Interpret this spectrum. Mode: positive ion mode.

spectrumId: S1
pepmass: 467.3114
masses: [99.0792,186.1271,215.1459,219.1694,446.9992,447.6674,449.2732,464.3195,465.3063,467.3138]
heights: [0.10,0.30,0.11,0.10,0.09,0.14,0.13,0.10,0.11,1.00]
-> Unknown. tR 378 s.

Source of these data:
Organism or sample type: Homo sapiens
Acquired on: maXis impact HD
This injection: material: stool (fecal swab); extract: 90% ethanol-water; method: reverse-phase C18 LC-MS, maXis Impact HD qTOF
Title: American Gut Phase 1 - Metabolomics
